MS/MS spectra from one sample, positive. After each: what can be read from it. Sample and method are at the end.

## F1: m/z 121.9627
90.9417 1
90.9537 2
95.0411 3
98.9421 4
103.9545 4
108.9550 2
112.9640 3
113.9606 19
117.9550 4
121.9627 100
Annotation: Reads as inorganic or metal-containing ion. This scan alone may not settle the call. Eluted at 7.5 min.

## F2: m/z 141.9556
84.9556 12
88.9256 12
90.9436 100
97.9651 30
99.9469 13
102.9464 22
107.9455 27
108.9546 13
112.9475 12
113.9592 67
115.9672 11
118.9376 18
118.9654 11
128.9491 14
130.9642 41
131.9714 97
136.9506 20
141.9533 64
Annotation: Reads as inorganic or metal-containing ion. Eluted at 7.5 min.

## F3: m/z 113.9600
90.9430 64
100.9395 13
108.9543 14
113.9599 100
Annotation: Reads as inorganic or metal-containing ion. Eluted at 7.6 min.

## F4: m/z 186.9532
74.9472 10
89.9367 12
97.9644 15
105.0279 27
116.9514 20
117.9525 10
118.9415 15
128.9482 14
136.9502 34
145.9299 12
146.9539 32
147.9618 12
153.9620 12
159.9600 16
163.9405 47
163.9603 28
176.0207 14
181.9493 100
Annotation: Reads as inorganic or metal-containing ion. This scan alone may not settle the call. Eluted at 7.6 min.

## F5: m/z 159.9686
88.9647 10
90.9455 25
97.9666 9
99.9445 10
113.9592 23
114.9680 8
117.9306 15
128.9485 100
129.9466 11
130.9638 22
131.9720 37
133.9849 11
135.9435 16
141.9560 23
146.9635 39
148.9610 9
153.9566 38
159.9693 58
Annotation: Reads as inorganic or metal-containing ion. Eluted at 7.6 min.

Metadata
Organism or sample type: Homo sapiens
Acquired on: maXis
Study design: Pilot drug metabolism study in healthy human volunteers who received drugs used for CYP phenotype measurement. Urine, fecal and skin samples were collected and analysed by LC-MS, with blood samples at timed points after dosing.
Material: skin
Clinical group: healthy
Project: DrugMetabolism
